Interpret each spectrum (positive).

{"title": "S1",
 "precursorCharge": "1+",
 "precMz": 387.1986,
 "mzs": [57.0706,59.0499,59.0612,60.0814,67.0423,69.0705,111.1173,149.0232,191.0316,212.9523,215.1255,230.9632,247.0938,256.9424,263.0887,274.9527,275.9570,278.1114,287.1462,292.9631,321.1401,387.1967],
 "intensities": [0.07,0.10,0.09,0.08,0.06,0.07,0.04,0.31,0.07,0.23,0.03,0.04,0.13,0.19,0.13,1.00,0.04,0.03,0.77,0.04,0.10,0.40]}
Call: Low-mass fragments fit 69.0705 C5H9+, 60.0814 C3H10N+. No formula scored well. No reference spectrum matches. Observed at 31.6 min.

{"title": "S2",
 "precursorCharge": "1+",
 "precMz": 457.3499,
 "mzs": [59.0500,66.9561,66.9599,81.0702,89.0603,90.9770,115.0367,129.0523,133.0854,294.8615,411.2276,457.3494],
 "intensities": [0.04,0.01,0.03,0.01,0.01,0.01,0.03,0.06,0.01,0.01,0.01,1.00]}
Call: C24H50NaO6+; most likely C24H50O6 as [M+Na]+. No structure assigned. This scan alone may not settle the call. (p = 0.70). Observed at 31.6 min.
Peak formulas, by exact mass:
m/z 59.0500 C3H7O+
m/z 81.0702 C6H9+
m/z 115.0367 C3H8NaO3+
m/z 129.0523 C4H10NaO3+
m/z 457.3494 precursor

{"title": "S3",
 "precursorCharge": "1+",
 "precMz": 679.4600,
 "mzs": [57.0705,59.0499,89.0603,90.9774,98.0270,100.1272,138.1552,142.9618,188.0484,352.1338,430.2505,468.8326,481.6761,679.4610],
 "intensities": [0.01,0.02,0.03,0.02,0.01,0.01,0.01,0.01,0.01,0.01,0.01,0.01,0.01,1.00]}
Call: Composition C33H68NaO12+; not identified further. This ion alone may not settle the call. Observed at 31.8 min.

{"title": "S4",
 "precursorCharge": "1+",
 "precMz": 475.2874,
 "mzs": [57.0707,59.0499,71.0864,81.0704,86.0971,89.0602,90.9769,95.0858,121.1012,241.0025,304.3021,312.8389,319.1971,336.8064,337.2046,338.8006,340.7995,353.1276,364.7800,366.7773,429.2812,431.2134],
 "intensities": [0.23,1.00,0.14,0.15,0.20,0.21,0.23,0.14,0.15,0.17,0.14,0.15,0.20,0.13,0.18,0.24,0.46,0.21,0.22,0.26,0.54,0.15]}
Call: Low-mass fragments fit 121.1012 C9H13+, 95.0858 C7H11+, 89.0602 C4H9O2+, 86.0971 C5H12N+, 81.0704 C6H9+. Possible markers: 89.0602 (polyethylene glycol unit), 86.0971 (leucine or isoleucine immonium). No formula scored well. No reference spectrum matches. Observed at 32.2 min.

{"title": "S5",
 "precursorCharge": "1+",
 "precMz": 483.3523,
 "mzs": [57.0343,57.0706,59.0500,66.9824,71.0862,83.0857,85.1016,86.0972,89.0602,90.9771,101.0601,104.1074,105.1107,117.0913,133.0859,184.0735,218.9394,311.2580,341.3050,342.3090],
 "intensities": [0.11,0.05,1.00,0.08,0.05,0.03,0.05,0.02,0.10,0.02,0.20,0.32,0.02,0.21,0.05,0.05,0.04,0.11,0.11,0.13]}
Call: C24H51O9+; most likely C24H50O9 as [M+H]+. No structure assigned. Likely class: Organooxygen compounds. (p = 0.84). Observed at 32.0 min.
Peak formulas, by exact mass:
m/z 57.0343 C3H5O+
m/z 57.0706 C4H9+
m/z 59.0500 C3H7O+
m/z 71.0862 C5H11+
m/z 85.1016 C6H13+
m/z 89.0602 C4H9O2+
m/z 101.0601 C5H9O2+
m/z 117.0913 C6H13O2+
m/z 133.0859 C6H13O3+
m/z 341.3050 C21H41O3+ loss of C3H10O6
Possible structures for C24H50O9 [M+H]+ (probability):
PPG (8), CC(O)COC(C)COC(C)COC(C)COC(C)COC(C)COC(C)COC(C)CO 30%
CC(O)COC(C)COC(C)COC(C)COCC(C)OCC(C)OCC(C)OCC(C)O 9%
not listed 61%

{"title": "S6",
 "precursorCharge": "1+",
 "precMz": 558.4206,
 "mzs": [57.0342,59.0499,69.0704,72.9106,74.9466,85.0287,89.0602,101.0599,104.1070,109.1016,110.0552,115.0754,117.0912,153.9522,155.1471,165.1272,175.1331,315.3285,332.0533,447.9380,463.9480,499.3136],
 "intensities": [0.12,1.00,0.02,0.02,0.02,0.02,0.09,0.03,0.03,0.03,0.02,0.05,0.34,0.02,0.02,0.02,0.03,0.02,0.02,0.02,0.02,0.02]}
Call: Tentatively PPG (9), CC(O)COC(C)COC(C)COC(C)COC(C)COC(C)COC(C)COC(C)COC(C)CO (C27H56O10, [M+NH4]+). Likely class: Organooxygen compounds. (p = 0.57). Observed at 31.7 min.
Peak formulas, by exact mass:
m/z 57.0342 C3H5O+
m/z 59.0499 C3H7O+
m/z 89.0602 C4H9O2+
m/z 115.0754 C6H11O2+
m/z 117.0912 C6H13O2+
Possible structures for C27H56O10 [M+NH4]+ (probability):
PPG (9), CC(O)COC(C)COC(C)COC(C)COC(C)COC(C)COC(C)COC(C)COC(C)CO 57%
not listed 43%

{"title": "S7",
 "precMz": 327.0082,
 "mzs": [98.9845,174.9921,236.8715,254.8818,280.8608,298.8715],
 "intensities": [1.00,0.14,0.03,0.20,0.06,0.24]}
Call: Best ion formula, uncertain: C9H19Cl3O4P+. Likely class: Organic phosphoric acids and derivatives. (p = 0.66). Observed at 32.0 min.
Possible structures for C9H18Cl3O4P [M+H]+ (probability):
Tris(1-chloro-2-propyl)phosphate, CC(CCl)OP(=O)(OC(C)CCl)OC(C)CCl 22%
not listed 78%

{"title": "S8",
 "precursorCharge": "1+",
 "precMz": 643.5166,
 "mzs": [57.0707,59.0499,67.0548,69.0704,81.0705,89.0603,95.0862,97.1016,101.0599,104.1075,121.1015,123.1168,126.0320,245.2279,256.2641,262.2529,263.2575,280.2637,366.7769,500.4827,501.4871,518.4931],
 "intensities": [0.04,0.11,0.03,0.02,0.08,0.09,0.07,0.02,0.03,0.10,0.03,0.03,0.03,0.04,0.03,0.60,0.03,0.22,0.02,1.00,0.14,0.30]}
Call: Tentatively CCCCCCCCCC=CCCC=CC(O)C(COP(=O)(O)CCN)NC(=O)CCCCCCCCCCCCCCC or a related isomer (C36H71N2O5P, [M+H]+). Likely class: Sphingolipids. (p = 0.52). Observed at 31.9 min.
Peak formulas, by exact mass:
m/z 59.0499 C3H7O+
m/z 81.0705 C6H9+
m/z 95.0862 C7H11+
m/z 104.1075 C5H14NO+
m/z 262.2529 C18H32N+
m/z 280.2637 C18H34NO+
m/z 500.4827 C34H62NO+ loss of C2H10NO4P
m/z 518.4931 C34H64NO2+ loss of C2H8NO3P
Possible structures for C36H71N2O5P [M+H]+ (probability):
CCCCCCCCCC=CCCC=CC(O)C(COP(=O)(O)CCN)NC(=O)CCCCCCCCCCCCCCC 38%
not listed 62%

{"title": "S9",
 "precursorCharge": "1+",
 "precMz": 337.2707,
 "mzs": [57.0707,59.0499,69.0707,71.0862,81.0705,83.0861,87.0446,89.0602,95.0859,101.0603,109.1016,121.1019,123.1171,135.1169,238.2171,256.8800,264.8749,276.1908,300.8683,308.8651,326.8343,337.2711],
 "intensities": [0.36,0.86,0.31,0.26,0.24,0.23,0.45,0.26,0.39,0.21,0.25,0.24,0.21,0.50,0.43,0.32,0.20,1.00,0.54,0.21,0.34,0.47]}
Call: Low-mass fragments fit 135.1169 C10H15+, 123.1171 C9H15+, 121.1019 C9H13+, 109.1016 C8H13+, 101.0603 C5H9O2+, 95.0859 C7H11+, 89.0602 C4H9O2+, 87.0446 C4H7O2+, 83.0861 C6H11+, 81.0705 C6H9+, 71.0862 C5H11+. Possible markers: 89.0602 (polyethylene glycol unit). No formula scored well. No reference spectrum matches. Observed at 31.7 min.

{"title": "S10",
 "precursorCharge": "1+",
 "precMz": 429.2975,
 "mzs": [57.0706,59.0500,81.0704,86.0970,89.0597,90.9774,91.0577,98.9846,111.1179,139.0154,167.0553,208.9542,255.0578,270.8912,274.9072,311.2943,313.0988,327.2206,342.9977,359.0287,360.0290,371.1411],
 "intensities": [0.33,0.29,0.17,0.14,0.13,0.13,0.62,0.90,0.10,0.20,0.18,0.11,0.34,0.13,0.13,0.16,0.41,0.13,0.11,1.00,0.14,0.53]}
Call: Low-mass fragments fit 89.0597 C4H9O2+, 86.0970 C5H12N+, 81.0704 C6H9+, 57.0706 C4H9+. No formula scored well. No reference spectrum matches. Observed at 31.9 min.

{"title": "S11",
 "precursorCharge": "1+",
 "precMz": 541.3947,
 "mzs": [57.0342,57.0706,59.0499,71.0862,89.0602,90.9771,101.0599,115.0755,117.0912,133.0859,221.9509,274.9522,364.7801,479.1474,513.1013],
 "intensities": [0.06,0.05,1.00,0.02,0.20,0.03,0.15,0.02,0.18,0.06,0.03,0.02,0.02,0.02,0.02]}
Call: Likely PPG (9), CC(O)COC(C)COC(C)COC(C)COC(C)COC(C)COC(C)COC(C)COC(C)CO or a close isomer (C27H56O10, [M+H]+). Likely class: Organooxygen compounds. (p = 0.77). Observed at 31.7 min.
Peak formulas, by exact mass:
m/z 57.0342 C3H5O+
m/z 57.0706 C4H9+
m/z 59.0499 C3H7O+
m/z 89.0602 C4H9O2+
m/z 101.0599 C5H9O2+
m/z 117.0912 C6H13O2+
m/z 133.0859 C6H13O3+
Possible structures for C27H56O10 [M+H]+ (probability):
PPG (9), CC(O)COC(C)COC(C)COC(C)COC(C)COC(C)COC(C)COC(C)COC(C)CO 50%
not listed 50%

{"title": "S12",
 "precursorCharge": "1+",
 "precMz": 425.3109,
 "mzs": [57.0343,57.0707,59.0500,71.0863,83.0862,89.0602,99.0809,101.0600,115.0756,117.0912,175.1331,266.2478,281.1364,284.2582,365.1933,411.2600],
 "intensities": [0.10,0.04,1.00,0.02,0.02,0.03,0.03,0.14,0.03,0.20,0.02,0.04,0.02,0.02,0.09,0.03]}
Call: Likely PPG (7), CC(O)COC(C)COC(C)COC(C)COC(C)COC(C)COC(C)CO (C21H44O8, [M+H]+). Likely class: Organooxygen compounds. (p = 0.71). Observed at 32.2 min.
Peak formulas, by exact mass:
m/z 57.0343 C3H5O+
m/z 57.0707 C4H9+
m/z 59.0500 C3H7O+
m/z 101.0600 C5H9O2+
m/z 117.0912 C6H13O2+
Possible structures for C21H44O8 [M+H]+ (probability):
PPG (7), CC(O)COC(C)COC(C)COC(C)COC(C)COC(C)COC(C)CO 71%
not listed 29%

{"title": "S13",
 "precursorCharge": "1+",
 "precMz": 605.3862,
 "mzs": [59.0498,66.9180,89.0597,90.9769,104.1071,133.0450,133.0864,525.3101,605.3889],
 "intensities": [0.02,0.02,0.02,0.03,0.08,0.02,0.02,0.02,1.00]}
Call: Low-mass fragments fit 133.0864 C6H13O3+, 104.1071 C5H14NO+, 89.0597 C4H9O2+, 59.0498 C3H7O+. Possible markers: 133.0864 (polyethylene glycol unit), 104.1071 (choline), 89.0597 (polyethylene glycol unit). No formula scored well. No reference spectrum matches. Observed at 31.8 min.

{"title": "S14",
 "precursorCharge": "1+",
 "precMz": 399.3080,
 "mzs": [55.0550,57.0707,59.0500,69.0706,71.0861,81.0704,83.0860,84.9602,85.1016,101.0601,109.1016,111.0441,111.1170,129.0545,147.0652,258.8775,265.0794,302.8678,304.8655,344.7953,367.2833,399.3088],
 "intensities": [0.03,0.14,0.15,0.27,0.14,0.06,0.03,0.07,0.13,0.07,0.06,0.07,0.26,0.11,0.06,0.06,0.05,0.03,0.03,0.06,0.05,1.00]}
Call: Neutral losses: CH4O to 367.2833. Low-mass fragments fit 129.0545 C6H9O3+, 111.1170 C8H15+, 111.0441 C6H7O2+, 109.1016 C8H13+, 101.0601 C5H9O2+, 85.1016 C6H13+, 83.0860 C6H11+, 81.0704 C6H9+, 71.0861 C5H11+, 69.0706 C5H9+. No formula scored well. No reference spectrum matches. Observed at 31.6 min.

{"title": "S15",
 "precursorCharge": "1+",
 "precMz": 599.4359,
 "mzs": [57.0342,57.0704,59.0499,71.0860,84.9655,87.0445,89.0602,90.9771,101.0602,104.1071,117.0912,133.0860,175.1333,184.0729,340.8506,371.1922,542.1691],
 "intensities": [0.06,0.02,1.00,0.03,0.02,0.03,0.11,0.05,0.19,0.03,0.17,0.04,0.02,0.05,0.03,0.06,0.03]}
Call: Tentatively CC(O)COC(C)COC(C)COC(C)COC(C)COCC(C)OCC(C)OCC(C)OCC(C)OCC(C)O or a related isomer (C30H62O11, [M+H]+). Likely class: Organooxygen compounds. (p = 0.52). Observed at 31.7 min.
Peak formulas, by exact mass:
m/z 57.0342 C3H5O+
m/z 59.0499 C3H7O+
m/z 89.0602 C4H9O2+
m/z 101.0602 C5H9O2+
m/z 117.0912 C6H13O2+
m/z 371.1922 C15H31O10+
Possible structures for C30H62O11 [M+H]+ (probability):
PPG (10), CC(O)COC(C)COC(C)COC(C)COC(C)COC(C)COC(C)COC(C)COC(C)COC(C)CO 30%
CC(O)COC(C)COC(C)COC(C)COC(C)COCC(C)OCC(C)OCC(C)OCC(C)OCC(C)O 13%
not listed 57%

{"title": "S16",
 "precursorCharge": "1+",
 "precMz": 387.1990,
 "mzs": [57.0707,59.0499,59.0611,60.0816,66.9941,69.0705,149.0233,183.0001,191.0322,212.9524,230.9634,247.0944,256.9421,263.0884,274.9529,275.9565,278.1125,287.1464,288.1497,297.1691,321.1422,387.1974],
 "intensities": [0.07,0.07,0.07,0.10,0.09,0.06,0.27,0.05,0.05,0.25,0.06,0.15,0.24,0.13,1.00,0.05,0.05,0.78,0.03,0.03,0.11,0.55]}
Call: Low-mass fragments fit 149.0233 C8H5O3+, 69.0705 C5H9+, 59.0611 C2H7N2+. Possible markers: 149.0233 (phthalate). No formula scored well. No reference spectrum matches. Observed at 32.0 min.

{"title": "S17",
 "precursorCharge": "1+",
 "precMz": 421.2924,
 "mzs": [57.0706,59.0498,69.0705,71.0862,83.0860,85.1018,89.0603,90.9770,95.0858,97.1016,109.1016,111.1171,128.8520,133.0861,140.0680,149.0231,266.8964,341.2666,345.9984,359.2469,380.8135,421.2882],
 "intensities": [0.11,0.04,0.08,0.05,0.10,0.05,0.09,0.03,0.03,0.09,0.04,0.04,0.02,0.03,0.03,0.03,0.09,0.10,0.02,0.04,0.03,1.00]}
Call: Low-mass fragments fit 133.0861 C6H13O3+, 111.1171 C8H15+, 109.1016 C8H13+, 97.1016 C7H13+, 95.0858 C7H11+, 89.0603 C4H9O2+, 85.1018 C6H13+, 83.0860 C6H11+, 71.0862 C5H11+, 69.0705 C5H9+, 59.0498 C3H7O+, 57.0706 C4H9+. Possible markers: 133.0861 (polyethylene glycol unit), 89.0603 (polyethylene glycol unit). No formula scored well. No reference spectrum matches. Observed at 32.0 min.

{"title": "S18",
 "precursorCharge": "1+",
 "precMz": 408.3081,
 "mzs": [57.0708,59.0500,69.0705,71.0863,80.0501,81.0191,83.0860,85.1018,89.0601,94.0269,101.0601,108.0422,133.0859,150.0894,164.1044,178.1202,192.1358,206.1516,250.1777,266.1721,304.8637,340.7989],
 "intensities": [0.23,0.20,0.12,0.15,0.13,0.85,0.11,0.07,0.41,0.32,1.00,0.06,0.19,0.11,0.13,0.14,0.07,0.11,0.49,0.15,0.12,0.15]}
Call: Low-mass fragments fit 133.0859 C6H13O3+, 101.0601 C5H9O2+, 89.0601 C4H9O2+, 85.1018 C6H13+, 83.0860 C6H11+, 80.0501 C5H6N+, 71.0863 C5H11+, 69.0705 C5H9+. Possible markers: 133.0859 (polyethylene glycol unit), 89.0601 (polyethylene glycol unit). No formula scored well. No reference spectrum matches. Observed at 32.1 min.

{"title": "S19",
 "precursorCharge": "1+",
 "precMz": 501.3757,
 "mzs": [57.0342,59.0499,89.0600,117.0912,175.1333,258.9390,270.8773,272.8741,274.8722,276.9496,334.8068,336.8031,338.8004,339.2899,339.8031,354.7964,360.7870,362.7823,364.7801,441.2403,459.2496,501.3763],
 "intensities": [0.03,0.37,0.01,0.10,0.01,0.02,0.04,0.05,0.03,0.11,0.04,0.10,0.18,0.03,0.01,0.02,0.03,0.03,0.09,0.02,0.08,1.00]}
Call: Low-mass fragments fit 117.0912 C6H13O2+, 57.0342 C3H5O+. No formula scored well. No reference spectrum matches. Observed at 31.8 min.

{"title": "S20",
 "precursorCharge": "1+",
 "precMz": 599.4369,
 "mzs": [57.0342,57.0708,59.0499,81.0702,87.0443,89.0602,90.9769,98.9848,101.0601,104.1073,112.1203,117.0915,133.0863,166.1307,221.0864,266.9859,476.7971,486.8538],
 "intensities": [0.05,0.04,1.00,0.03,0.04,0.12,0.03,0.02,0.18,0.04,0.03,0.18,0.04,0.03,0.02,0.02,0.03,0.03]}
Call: Tentatively CC(O)COC(C)COC(C)COC(C)COC(C)COCC(C)OCC(C)OCC(C)OCC(C)OCC(C)O or a related isomer (C30H62O11, [M+H]+). Likely class: Organooxygen compounds. (p = 0.52). Observed at 32.1 min.
Peak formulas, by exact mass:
m/z 57.0342 C3H5O+
m/z 57.0708 C4H9+
m/z 59.0499 C3H7O+
m/z 87.0443 C4H7O2+
m/z 89.0602 C4H9O2+
m/z 101.0601 C5H9O2+
m/z 117.0915 C6H13O2+
m/z 133.0863 C6H13O3+
Possible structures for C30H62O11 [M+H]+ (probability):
PPG (10), CC(O)COC(C)COC(C)COC(C)COC(C)COC(C)COC(C)COC(C)COC(C)COC(C)CO 30%
CC(O)COC(C)COC(C)COC(C)COC(C)COCC(C)OCC(C)OCC(C)OCC(C)OCC(C)O 13%
not listed 57%

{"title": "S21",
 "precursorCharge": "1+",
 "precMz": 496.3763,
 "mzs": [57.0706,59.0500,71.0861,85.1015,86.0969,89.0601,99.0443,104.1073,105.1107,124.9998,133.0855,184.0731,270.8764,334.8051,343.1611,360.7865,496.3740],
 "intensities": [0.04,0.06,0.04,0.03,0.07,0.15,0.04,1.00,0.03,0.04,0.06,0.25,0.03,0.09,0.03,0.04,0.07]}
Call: A weak lead: LPC O-17:0, C25H54NO6P, [M+H]+. (p = 0.61). Observed at 31.8 min.
Peak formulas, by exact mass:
m/z 57.0706 C4H9+
m/z 59.0500 C3H7O+
m/z 86.0969 C5H12N+
m/z 99.0443 C5H7O2+
m/z 104.1073 C5H14NO+
m/z 124.9998 C2H6O4P+
m/z 184.0731 C5H15NO4P+
m/z 496.3740 precursor

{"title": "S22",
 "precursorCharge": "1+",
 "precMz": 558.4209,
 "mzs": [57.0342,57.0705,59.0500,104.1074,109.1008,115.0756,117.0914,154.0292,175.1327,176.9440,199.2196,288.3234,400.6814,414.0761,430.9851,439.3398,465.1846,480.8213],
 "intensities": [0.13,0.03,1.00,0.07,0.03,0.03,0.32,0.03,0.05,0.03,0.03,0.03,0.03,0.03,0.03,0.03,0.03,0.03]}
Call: Tentatively PPG (9), CC(O)COC(C)COC(C)COC(C)COC(C)COC(C)COC(C)COC(C)COC(C)CO (C27H56O10, [M+NH4]+). Likely class: Organooxygen compounds. (p = 0.57). Observed at 32.0 min.
Peak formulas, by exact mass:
m/z 57.0342 C3H5O+
m/z 59.0500 C3H7O+
m/z 117.0914 C6H13O2+
m/z 175.1327 C9H19O3+
Possible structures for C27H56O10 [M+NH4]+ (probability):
PPG (9), CC(O)COC(C)COC(C)COC(C)COC(C)COC(C)COC(C)COC(C)COC(C)CO 57%
not listed 43%

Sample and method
Organism: Bathymodiolus childressi
Acquired on: Q Exactive
Study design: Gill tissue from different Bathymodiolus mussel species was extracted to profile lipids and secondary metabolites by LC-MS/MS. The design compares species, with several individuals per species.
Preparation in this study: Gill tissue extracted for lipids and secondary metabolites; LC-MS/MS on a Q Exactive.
Material: gill tissue
Project: Bathymodiolus comp
